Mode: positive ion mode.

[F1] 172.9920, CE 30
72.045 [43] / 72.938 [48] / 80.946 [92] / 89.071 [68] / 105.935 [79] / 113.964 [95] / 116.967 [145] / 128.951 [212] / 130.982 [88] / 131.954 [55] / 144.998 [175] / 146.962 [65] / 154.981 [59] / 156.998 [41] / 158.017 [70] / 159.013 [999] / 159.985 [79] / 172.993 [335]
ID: Reads as inorganic or metal-containing ion. (p = 0.80). It comes off at 25.6 min.

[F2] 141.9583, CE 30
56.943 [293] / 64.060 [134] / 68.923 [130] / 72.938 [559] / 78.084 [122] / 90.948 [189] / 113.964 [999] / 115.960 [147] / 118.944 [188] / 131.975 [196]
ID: Reads as inorganic or metal-containing ion. (p = 0.80). It comes off at 25.6 min.

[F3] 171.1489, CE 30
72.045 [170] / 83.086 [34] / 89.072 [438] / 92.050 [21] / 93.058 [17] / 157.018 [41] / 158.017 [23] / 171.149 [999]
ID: Tentatively 3-Cyclohexyl-1,1-dimethylurea, CN(C)C(=O)NC1CCCCC1 (C9H18N2O, [M+H]+). (p = 0.65). It comes off at 25.6 min.
Possible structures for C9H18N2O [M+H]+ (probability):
3-Cyclohexyl-1,1-dimethylurea, CN(C)C(=O)NC1CCCCC1, p=0.65
none of these, p=0.35
Fragment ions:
m/z 72.045 C3H6NO+ (C6H13N lost)
m/z 83.086 C6H11+ (C3H8N2O lost)
m/z 89.072 C3H9N2O+ (C6H10 lost)
m/z 92.050 C6H6N+ (C3H13NO lost)
m/z 171.149 C9H19N2O+ (precursor)

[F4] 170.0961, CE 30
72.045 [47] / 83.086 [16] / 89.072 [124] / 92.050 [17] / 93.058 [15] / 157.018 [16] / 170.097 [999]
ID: The ion is C12H12N+. It comes off at 25.6 min.

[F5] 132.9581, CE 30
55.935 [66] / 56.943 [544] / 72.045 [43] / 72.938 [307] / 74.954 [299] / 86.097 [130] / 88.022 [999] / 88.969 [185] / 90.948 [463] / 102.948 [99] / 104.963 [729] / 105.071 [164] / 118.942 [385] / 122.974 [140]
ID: Reads as inorganic or metal-containing ion. (p = 0.80) The spectrum may be mixed. It comes off at 25.6 min.

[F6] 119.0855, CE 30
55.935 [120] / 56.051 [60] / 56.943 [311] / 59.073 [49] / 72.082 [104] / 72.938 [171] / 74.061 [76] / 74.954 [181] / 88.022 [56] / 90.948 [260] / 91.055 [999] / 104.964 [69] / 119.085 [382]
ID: The ion is C9H11+. May be an in-source fragment. The spectrum may be mixed. It comes off at 25.6 min.

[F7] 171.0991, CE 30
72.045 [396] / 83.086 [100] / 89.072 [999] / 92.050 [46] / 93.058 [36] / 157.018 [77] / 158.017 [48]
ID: The ion is C12H12N+. The selected precursor is its M+1 isotope peak. It comes off at 25.6 min.

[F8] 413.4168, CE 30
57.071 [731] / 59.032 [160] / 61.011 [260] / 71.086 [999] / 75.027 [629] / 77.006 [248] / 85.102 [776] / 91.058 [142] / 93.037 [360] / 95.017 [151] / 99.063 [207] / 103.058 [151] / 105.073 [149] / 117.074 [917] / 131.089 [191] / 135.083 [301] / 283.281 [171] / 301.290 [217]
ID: Small ions: 85.102 C6H13+, 71.086 C5H11+. It comes off at 25.6 min.

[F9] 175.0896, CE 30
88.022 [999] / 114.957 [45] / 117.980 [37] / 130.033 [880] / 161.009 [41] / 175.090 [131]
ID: Likely formula C7H14N2OS ([M+H]+, ion C7H15N2OS+). (p = 0.89). It comes off at 25.6 min.
Possible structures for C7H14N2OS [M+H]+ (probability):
N,N-dimethylmorpholine-4-carbothioamide, CN(C)C(=S)N1CCOCC1, p=0.36
none of these, p=0.64
Fragment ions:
m/z 88.022 C3H6NS+ (C4H9NO lost)
m/z 130.033 C5H8NOS+ (C2H7N lost)
m/z 175.090 C7H15N2OS+ (precursor)

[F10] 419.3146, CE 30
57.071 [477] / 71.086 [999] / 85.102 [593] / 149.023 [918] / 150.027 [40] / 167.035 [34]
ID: Small ions: 85.102 C6H13+, 71.086 C5H11+. It comes off at 25.6 min.

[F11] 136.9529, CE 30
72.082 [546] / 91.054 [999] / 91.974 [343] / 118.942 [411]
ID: Probably not a sample metabolite as such: iron adduct ion, FeCH5O4+. A better scan would help confirm this. (p = 0.93). It comes off at 25.6 min.

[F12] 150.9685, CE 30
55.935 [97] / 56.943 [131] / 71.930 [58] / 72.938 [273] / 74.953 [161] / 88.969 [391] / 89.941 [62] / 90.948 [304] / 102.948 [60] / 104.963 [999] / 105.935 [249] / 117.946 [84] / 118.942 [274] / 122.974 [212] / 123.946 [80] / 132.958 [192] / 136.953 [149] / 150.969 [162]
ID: Reads as inorganic or metal-containing ion. (p = 0.80). It comes off at 25.6 min.

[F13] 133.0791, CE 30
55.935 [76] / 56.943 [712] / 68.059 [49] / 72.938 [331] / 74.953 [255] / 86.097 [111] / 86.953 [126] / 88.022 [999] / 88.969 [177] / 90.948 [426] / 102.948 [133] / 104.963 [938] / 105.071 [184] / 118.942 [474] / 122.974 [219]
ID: Best ion formula, uncertain: C5H13N2S+. Much of the strong signal is not assigned to this ion. The spectrum may be mixed. It comes off at 25.6 min.

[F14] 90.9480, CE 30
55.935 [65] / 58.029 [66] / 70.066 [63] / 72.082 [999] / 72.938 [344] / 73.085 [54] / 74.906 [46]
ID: Precursor loses H2O to 72.938. It comes off at 25.6 min.

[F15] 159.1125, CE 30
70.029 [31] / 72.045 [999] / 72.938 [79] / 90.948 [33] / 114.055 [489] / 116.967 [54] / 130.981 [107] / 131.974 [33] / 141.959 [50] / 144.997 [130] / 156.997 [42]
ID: Tentatively N,N-dimethylmorpholine-4-carboxamide, CN(C)C(=O)N1CCOCC1 or a related isomer (C7H14N2O2, [M+H]+). (p = 0.51). It comes off at 25.6 min.
Possible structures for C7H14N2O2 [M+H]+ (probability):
N,N-dimethylmorpholine-4-carboxamide, CN(C)C(=O)N1CCOCC1, p=0.48
none of these, p=0.52
Fragment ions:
m/z 72.045 C3H6NO+ (C4H9NO lost)
m/z 114.055 C5H8NO2+ (C2H7N lost)

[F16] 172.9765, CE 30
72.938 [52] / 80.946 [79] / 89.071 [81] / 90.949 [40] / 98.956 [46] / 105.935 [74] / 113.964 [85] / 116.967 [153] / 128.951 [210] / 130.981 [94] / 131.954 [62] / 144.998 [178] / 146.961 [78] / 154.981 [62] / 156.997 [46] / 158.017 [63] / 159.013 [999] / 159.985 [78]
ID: Reads as inorganic or metal-containing ion. (p = 0.80). It comes off at 25.7 min.

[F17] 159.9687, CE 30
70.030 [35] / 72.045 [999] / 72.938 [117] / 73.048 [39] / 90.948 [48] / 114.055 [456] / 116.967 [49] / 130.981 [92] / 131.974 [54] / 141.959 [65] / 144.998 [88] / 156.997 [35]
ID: Reads as inorganic or metal-containing ion. A better scan would help confirm this. (p = 0.78). It comes off at 25.7 min.

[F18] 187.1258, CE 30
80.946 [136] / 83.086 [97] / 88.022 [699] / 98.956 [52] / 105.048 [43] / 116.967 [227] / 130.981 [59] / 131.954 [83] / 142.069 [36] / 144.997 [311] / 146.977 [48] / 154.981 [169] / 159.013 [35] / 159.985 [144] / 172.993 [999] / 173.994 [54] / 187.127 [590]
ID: Likely formula C9H18N2S ([M+H]+, ion C9H19N2S+). Much of the strong signal is not assigned to this ion. It comes off at 25.7 min.

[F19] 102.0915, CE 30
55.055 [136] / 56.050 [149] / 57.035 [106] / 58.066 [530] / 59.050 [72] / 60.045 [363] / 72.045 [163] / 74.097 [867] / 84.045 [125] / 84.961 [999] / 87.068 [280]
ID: Best ion formula, uncertain: C5H12NO+. (p = 0.84). It comes off at 25.7 min.
Fragment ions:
m/z 55.055 C4H7+ (CH5NO lost)
m/z 56.050 C3H6N+ (C2H6O lost)
m/z 57.035 C3H5O+ (C2H7N lost)
m/z 58.066 C3H8N+ (C2H4O lost)
m/z 59.050 C3H7O+ (C2H5N lost)
m/z 60.045 C2H6NO+ (C3H6 lost)
m/z 72.045 C3H6NO+ (C2H6 lost)
m/z 74.097 C4H12N+ (CO lost)

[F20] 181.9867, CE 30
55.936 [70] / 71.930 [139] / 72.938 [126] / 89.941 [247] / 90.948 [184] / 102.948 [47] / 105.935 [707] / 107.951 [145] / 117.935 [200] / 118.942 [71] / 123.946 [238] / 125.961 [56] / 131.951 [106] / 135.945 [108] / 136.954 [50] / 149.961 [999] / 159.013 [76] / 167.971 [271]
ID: Reads as inorganic or metal-containing ion. (p = 0.80). It comes off at 25.7 min.

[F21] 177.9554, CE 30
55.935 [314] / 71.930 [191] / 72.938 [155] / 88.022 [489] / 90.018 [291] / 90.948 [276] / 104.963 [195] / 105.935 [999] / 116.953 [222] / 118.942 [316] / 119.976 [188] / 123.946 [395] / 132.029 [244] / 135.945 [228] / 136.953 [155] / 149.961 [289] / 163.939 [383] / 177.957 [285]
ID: Reads as inorganic or metal-containing ion. (p = 0.80). It comes off at 25.7 min.

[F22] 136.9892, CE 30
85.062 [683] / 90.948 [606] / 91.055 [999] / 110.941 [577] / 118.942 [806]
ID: Reads as inorganic or metal-containing ion. A better scan would help confirm this. (p = 0.78). It comes off at 25.7 min.

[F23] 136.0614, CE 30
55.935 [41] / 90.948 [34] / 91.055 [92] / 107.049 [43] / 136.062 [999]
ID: Best ion formula, uncertain: C5H6N5+. A better scan would help confirm this. It comes off at 25.7 min.

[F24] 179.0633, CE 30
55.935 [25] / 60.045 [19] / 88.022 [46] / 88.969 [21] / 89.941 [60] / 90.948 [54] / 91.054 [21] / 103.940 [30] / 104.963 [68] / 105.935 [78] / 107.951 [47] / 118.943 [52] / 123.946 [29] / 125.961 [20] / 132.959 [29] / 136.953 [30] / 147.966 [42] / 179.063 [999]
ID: Reads as inorganic or metal-containing ion. (p = 0.80). It comes off at 25.7 min.

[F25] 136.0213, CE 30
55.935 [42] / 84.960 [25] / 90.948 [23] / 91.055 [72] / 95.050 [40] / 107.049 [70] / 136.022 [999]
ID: Best ion formula, uncertain: C7H6NS+. A better scan would help confirm this. It comes off at 25.7 min.

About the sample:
Organism or sample type: Homo sapiens
Mass spectrometer: Agilent 6545 QTOF
Genotype: control (empty vector)
Strain: MDA-MB-231
Extract: 80% methanol
Material: breast cancer cells
Sample: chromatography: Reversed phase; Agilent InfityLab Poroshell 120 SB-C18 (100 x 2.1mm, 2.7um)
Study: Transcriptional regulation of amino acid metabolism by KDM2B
